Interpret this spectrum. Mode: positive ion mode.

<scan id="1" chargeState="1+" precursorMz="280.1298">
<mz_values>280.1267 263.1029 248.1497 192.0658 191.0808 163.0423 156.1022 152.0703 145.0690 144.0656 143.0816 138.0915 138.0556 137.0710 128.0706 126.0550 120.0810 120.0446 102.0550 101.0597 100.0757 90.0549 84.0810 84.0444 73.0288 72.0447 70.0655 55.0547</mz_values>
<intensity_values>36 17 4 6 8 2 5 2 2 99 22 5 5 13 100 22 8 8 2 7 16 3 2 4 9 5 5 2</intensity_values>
<annotation>"C13H18N3O4+ precursor" "C13H15N2O4+ (NH3 lost)" "" "C10H10NO3+ (C3H8N2O lost)" "C10H11N2O2+ (C3H7NO2 lost)" "" "C8H14NO2+" "" "" "C6H10NO3+" "C6H11N2O2+" "C8H12NO+" "C7H8NO2+" "C7H9N2O+" "C6H10NO2+" "C6H8NO2+" "C8H10N+" "C7H6NO+" "" "C5H9O2+" "C5H10NO+" "" "" "" "C3H5O2+" "C3H6NO+" "C4H8N+" ""</annotation>
</scan>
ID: Best ion formula, uncertain: C13H18N3O4+. This ion alone may not settle the call. (p = 0.68). RT 0.5 min.

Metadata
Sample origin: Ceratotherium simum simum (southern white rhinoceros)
MS platform: Q Exactive
Method: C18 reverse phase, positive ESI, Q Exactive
Material: feces
Health: healthy
Setting: zoo
Latitude and longitude as deposited: 32.88 N, 117.23 W
Extract: methanol-water (1:1)
Sex: female
Study: SD Zoo - Rhino fecal samples 2019
